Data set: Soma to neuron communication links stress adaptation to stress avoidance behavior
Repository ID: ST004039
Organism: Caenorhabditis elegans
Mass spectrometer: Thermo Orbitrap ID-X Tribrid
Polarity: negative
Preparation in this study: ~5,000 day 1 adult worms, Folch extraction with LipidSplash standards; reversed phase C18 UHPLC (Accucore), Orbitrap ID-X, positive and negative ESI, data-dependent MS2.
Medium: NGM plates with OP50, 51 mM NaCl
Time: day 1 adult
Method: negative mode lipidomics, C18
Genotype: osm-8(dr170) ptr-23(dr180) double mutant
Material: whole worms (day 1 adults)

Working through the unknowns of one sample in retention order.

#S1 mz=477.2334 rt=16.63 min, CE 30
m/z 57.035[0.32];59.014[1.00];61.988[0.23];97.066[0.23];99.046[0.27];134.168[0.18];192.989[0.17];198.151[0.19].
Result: Composition C22H37O11-; not identified further. This scan alone may not settle the call. Estimated probability 0.94. The spectrum may be mixed.
Assigned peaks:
99.046: C5H7O2-
97.066: C6H9O-
59.014: C2H3O2-
57.035: C3H5O-

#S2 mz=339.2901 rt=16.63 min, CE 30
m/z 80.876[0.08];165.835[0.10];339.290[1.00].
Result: Best ion formula, uncertain: C21H39O3-. This scan alone may not settle the call. The spectrum may be mixed.

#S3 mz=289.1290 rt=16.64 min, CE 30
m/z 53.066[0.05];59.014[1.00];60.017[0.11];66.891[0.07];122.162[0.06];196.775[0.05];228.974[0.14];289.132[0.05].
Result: Best ion formula, uncertain: C13H21O7-. This scan alone may not settle the call. Estimated probability 0.81. The spectrum may be mixed.
Assigned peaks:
289.132: C13H21O7- (precursor)
59.014: C2H3O2-

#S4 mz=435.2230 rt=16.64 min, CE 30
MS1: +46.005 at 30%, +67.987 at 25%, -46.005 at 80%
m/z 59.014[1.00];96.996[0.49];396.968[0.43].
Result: Best ion formula, uncertain: C20H35O10-. This scan alone may not settle the call. Estimated probability 0.88.
Assigned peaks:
59.014: C2H3O2-

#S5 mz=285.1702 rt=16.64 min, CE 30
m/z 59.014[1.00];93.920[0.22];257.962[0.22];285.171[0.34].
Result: Best ion formula, uncertain: C15H25O5-. Estimated probability 0.85. The spectrum may be mixed.
Assigned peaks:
285.171: C15H25O5- (precursor)
59.014: C2H3O2-

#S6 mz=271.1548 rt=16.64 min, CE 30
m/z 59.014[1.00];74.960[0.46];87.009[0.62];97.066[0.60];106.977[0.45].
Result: Best ion formula, uncertain: C14H23O5-. Estimated probability 0.90. The spectrum may be mixed.
Assigned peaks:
97.066: C6H9O-
87.009: C3H3O3-
59.014: C2H3O2-

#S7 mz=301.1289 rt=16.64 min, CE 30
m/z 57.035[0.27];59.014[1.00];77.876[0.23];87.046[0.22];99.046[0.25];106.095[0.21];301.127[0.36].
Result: Best ion formula, uncertain: C14H21O7-. Estimated probability 0.62. The spectrum may be mixed.
Assigned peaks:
301.127: C14H21O7- (precursor)
99.046: C5H7O2-
87.046: C4H7O2-
59.014: C2H3O2-
57.035: C3H5O-

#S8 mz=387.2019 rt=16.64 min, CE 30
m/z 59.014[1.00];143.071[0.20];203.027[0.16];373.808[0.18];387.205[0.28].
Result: Best ion formula, uncertain: C19H31O8-. Estimated probability 0.71. The spectrum may be mixed.
Assigned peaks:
387.205: C19H31O8- (precursor)
143.071: C7H11O3-
59.014: C2H3O2-

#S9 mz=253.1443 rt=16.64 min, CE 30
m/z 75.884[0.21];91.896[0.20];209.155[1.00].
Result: Ion C14H21O4-, likely [M-H]- of C14H22O4; structure open. Estimated probability 0.86. The spectrum may be mixed.
Assigned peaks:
209.155: C13H21O2- (loss of CO2)
Possible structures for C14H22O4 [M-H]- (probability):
C=C1C(=O)OC(CCCCCCCC)C1C(=O)O (26%)
4-methyl-2-octyl-5-oxo-2H-furan-3-carboxylic acid, CCCCCCCCC1OC(=O)C(C)=C1C(=O)O (3%)
something else (71%)

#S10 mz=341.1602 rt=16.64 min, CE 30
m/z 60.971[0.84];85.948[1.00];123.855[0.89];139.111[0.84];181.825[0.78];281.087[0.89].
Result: Best ion formula, uncertain: C17H25O7-. This scan alone may not settle the call. Some main peaks are unassigned, so the spectrum may be mixed. The spectrum may be mixed.

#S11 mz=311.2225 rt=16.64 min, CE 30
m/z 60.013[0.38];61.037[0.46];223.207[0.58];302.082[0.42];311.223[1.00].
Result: Best ion formula, uncertain: C18H31O4-. The spectrum may be mixed.

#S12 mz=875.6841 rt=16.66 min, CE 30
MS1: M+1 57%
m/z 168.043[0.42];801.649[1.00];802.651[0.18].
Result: Likely the lipid SM 41:1;O3 (C46H93N2O7P, [M+CH3COO]-). Estimated probability 0.86.
Assigned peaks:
801.649: C45H90N2O7P- (loss of C3H6O2)
168.043: C4H11NO4P-

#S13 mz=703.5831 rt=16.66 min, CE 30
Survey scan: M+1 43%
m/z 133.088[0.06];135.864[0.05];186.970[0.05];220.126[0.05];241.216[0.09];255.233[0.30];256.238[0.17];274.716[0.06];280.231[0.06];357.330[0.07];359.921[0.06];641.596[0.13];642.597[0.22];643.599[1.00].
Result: Tentative formulas, best first: C39H79N2O8- (43% of fragment height). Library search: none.

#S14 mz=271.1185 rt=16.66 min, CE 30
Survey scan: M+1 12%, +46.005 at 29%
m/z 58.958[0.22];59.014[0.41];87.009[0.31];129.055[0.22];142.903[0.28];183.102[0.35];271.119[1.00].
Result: Best ion formula, uncertain: C13H19O6-. Estimated probability 0.59.
Assigned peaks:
271.119: C13H19O6- (precursor)
183.102: C10H15O3- (loss of C3H4O3)
129.055: C6H9O3-
87.009: C3H3O3-
59.014: C2H3O2-

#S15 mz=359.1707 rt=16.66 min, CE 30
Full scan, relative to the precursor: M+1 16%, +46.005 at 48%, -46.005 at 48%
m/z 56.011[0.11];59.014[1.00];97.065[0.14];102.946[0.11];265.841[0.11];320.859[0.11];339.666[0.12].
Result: Best ion formula, uncertain: C17H27O8-. Estimated probability 0.73.
Assigned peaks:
97.065: C6H9O-
59.014: C2H3O2-

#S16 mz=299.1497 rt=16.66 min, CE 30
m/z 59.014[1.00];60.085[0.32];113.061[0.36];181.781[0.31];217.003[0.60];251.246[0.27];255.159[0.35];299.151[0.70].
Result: Best ion formula, uncertain: C15H23O6-. This scan alone may not settle the call. Estimated probability 0.84. The spectrum may be mixed.
Assigned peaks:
299.151: C15H23O6- (precursor)
255.159: C14H23O4- (loss of CO2)
113.061: C6H9O2-
59.014: C2H3O2-

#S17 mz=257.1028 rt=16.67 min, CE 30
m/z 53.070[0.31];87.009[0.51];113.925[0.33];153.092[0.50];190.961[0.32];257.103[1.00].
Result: Composition C12H17O6-; not identified further. This scan alone may not settle the call. Estimated probability 0.91. The spectrum may be mixed.
Assigned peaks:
257.103: C12H17O6- (precursor)
153.092: C9H13O2-
87.009: C3H3O3-
Possible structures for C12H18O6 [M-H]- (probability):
2,6-diacetyl-3-methylheptanedioic acid, CC(=O)C(CCC(C)C(C(C)=O)C(=O)O)C(=O)O (15%)
3,5-diacetyloxy-4-methylcyclohexane-1-carboxylic acid, CC(=O)OC1CC(C(=O)O)CC(OC(C)=O)C1C (4%)
something else (81%)

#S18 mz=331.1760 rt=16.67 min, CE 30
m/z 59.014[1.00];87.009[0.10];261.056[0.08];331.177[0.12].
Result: Best ion formula, uncertain: C16H27O7-. Estimated probability 0.83. The spectrum may be mixed.
Assigned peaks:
331.177: C16H27O7- (precursor)
87.009: C3H3O3-
59.014: C2H3O2-

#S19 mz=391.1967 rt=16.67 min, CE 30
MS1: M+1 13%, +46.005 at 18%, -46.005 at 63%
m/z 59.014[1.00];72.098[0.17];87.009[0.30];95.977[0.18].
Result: Best ion formula, uncertain: C18H31O9-. Estimated probability 0.50.
Assigned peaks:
87.009: C3H3O3-
59.014: C2H3O2-

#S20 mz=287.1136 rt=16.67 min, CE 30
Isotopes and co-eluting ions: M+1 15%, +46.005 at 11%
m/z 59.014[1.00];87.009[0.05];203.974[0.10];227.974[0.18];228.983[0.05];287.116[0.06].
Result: Best ion formula, uncertain: C13H19O7-. Estimated probability 0.56.
Assigned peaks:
287.116: C13H19O7- (precursor)
87.009: C3H3O3-
59.014: C2H3O2-

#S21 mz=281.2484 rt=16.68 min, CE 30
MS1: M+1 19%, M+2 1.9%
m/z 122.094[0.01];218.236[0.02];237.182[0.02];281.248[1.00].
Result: Best ion formula, uncertain: C18H33O2-. This scan alone may not settle the call.

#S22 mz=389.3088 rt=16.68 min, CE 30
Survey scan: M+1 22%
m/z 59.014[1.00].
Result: Tentative formulas, best first: C22H45O3S- (68% of fragment height). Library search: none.
